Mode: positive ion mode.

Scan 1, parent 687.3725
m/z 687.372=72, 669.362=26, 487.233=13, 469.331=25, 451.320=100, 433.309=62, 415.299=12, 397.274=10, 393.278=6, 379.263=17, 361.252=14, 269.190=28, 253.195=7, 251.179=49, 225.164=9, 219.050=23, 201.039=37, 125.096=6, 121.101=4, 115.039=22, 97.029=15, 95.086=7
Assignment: Best ion formula, uncertain: C38H55O11+. Observed at 377 s.
Peak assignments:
m/z 95.086 C7H11+
m/z 97.029 C5H5O2+
m/z 115.039 C5H7O3+
m/z 201.039 C8H9O6+
m/z 219.050 C8H11O7+
m/z 225.164 C17H21+
m/z 251.179 C19H23+
m/z 253.195 C19H25+
m/z 269.190 C19H25O+
m/z 361.252 C26H33O+
m/z 379.263 C26H35O2+
m/z 393.278 C27H37O2+
m/z 397.274 C26H37O3+
m/z 415.299 C30H39O+
m/z 433.309 C30H41O2+
m/z 451.320 C30H43O3+
m/z 469.331 C30H45O4+
m/z 487.233 C27H35O8+
m/z 669.362 C38H53O10+ (H2O lost)
m/z 687.372 C38H55O11+ precursor

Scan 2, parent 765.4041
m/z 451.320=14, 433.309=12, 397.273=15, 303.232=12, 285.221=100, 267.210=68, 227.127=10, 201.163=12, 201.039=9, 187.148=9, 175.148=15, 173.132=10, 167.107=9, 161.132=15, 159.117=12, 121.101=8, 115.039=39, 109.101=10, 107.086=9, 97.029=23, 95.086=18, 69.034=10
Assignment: Ion C40H61O14+, likely [M+H]+ of C40H60O14; structure open. Observed at 377 s.
Peak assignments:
m/z 69.034 C4H5O+
m/z 95.086 C7H11+
m/z 97.029 C5H5O2+
m/z 107.086 C8H11+
m/z 109.101 C8H13+
m/z 115.039 C5H7O3+
m/z 159.117 C12H15+
m/z 161.132 C12H17+
m/z 167.107 C10H15O2+
m/z 173.132 C13H17+
m/z 175.148 C13H19+
m/z 187.148 C14H19+
m/z 201.039 C8H9O6+
m/z 201.163 C15H21+
m/z 227.127 C12H19O4+
m/z 267.210 C20H27+
m/z 285.221 C20H29O+
m/z 303.232 C20H31O2+
m/z 397.273 C26H37O3+
m/z 433.309 C30H41O2+
m/z 451.320 C30H43O3+

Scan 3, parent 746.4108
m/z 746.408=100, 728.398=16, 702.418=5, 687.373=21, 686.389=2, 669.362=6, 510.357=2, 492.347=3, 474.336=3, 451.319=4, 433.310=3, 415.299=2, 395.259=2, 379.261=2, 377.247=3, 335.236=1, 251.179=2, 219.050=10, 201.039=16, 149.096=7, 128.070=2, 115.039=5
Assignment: Best ion formula, uncertain: C40H60NO12+. This ion alone may not settle the call. Observed at 377 s.
Peak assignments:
m/z 115.039 C5H7O3+
m/z 128.070 C6H10NO2+
m/z 149.096 C10H13O+
m/z 201.039 C8H9O6+
m/z 219.050 C8H11O7+
m/z 251.179 C19H23+
m/z 335.236 C24H31O+
m/z 377.247 C26H33O2+
m/z 395.259 C26H35O3+
m/z 415.299 C30H39O+
m/z 433.310 C30H41O2+
m/z 451.319 C30H43O3+
m/z 474.336 C32H44NO2+
m/z 492.347 C32H46NO3+
m/z 510.357 C32H48NO4+
m/z 669.362 C38H53O10+ (C2H7NO2 lost)
m/z 686.389 C38H56NO10+ (C2H4O2 lost)
m/z 687.373 C38H55O11+ (C2H5NO lost)
m/z 728.398 C40H58NO11+ (H2O lost)
m/z 746.408 C40H60NO12+ precursor

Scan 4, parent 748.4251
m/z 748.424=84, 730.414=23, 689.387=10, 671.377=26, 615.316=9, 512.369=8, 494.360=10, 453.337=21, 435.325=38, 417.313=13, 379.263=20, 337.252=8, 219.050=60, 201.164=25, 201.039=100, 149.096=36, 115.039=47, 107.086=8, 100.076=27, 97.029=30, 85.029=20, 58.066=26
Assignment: Mass differences fit H2O to 730.414. Formula candidates: C33H67NO15P+ (100% of fragment height); C40H62NO12+ (96% of fragment height). Under C33H67NO15P+: fragments: 730.414 C33H65NO14P+, 689.387 C31H62O14P+, 671.377 C31H60O13P+, 615.316 C27H52O13P+, 512.369 C25H55NO7P+, 494.360 C25H53NO6P+, 453.337 C23H50O6P+, 435.325 C23H48O5P+, 417.313 C23H46O4P+, 219.050 C8H11O7+, 201.164 C15H21+, 201.039 C8H9O6+, 149.096 C10H13O+, 115.039 C5H7O3+, 107.086 C8H11+, 100.076 C5H10NO+, 97.029 C5H5O2+, 85.029 C4H5O2+, 58.066 C3H8N+. Observed at 377 s.

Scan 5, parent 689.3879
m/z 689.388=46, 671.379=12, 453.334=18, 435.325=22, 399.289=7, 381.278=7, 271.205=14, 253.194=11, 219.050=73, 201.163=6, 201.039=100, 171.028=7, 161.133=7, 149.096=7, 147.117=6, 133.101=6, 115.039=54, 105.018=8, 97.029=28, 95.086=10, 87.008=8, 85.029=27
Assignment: Best ion formula, uncertain: C38H57O11+. Observed at 376 s.
Peak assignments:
m/z 85.029 C4H5O2+
m/z 87.008 C3H3O3+
m/z 95.086 C7H11+
m/z 97.029 C5H5O2+
m/z 105.018 C3H5O4+
m/z 115.039 C5H7O3+
m/z 133.101 C10H13+
m/z 147.117 C11H15+
m/z 149.096 C10H13O+
m/z 161.133 C12H17+
m/z 171.028 C7H7O5+
m/z 201.039 C8H9O6+
m/z 201.163 C15H21+
m/z 219.050 C8H11O7+
m/z 253.194 C19H25+
m/z 271.205 C19H27O+
m/z 381.278 C26H37O2+
m/z 399.289 C26H39O3+
m/z 435.325 C30H43O2+
m/z 671.379 C38H55O10+ (H2O lost)
m/z 689.388 C38H57O11+ precursor

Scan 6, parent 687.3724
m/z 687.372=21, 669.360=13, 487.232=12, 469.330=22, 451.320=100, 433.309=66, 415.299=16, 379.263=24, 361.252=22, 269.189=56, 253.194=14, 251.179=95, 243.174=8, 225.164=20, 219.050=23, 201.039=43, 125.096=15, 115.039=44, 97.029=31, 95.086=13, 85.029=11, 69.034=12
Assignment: Best ion formula, uncertain: C38H55O11+. This ion alone may not settle the call. Observed at 378 s.
Peak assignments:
m/z 69.034 C4H5O+
m/z 85.029 C4H5O2+
m/z 95.086 C7H11+
m/z 97.029 C5H5O2+
m/z 115.039 C5H7O3+
m/z 201.039 C8H9O6+
m/z 219.050 C8H11O7+
m/z 225.164 C17H21+
m/z 243.174 C17H23O+
m/z 251.179 C19H23+
m/z 253.194 C19H25+
m/z 269.189 C19H25O+
m/z 361.252 C26H33O+
m/z 379.263 C26H35O2+
m/z 415.299 C30H39O+
m/z 433.309 C30H41O2+
m/z 451.320 C30H43O3+
m/z 469.330 C30H45O4+
m/z 487.232 C27H35O8+
m/z 687.372 C38H55O11+ precursor

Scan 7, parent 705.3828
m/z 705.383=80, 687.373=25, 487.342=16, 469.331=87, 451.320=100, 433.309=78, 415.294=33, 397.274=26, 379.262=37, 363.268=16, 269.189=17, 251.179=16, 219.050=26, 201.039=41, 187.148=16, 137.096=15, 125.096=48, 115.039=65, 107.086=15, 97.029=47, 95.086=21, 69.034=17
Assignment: Best ion formula, uncertain: C38H57O12+. Observed at 377 s.
Peak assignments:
m/z 69.034 C4H5O+
m/z 95.086 C7H11+
m/z 97.029 C5H5O2+
m/z 107.086 C8H11+
m/z 115.039 C5H7O3+
m/z 137.096 C9H13O+
m/z 187.148 C14H19+
m/z 201.039 C8H9O6+
m/z 219.050 C8H11O7+
m/z 251.179 C19H23+
m/z 269.189 C19H25O+
m/z 363.268 C26H35O+
m/z 379.262 C26H35O2+
m/z 397.274 C26H37O3+
m/z 433.309 C30H41O2+
m/z 451.320 C30H43O3+
m/z 469.331 C30H45O4+
m/z 487.342 C30H47O5+
m/z 687.373 C38H55O11+ (H2O lost)
m/z 705.383 C38H57O12+ precursor

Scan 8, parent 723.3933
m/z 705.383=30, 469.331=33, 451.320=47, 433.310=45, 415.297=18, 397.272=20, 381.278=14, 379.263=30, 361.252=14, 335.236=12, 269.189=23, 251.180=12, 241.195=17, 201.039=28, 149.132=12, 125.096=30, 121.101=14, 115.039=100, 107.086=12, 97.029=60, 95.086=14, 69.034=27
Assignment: Ion C38H59O13+, likely [M+H]+ of C38H58O13; structure open. Class: Steroids and steroid derivatives. Observed at 377 s.
Peak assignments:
m/z 69.034 C4H5O+
m/z 95.086 C7H11+
m/z 97.029 C5H5O2+
m/z 107.086 C8H11+
m/z 115.039 C5H7O3+
m/z 149.132 C11H17+
m/z 201.039 C8H9O6+
m/z 241.195 C18H25+
m/z 251.180 C19H23+
m/z 269.189 C19H25O+
m/z 335.236 C24H31O+
m/z 361.252 C26H33O+
m/z 379.263 C26H35O2+
m/z 381.278 C26H37O2+
m/z 397.272 C26H37O3+
m/z 433.310 C30H41O2+
m/z 451.320 C30H43O3+
m/z 469.331 C30H45O4+
m/z 705.383 C38H57O12+ (H2O lost)

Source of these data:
Source: Actaea racemosa
MS platform: Orbitrap Fusion
Setting: botanical garden, adult live plants
Material: stem
Data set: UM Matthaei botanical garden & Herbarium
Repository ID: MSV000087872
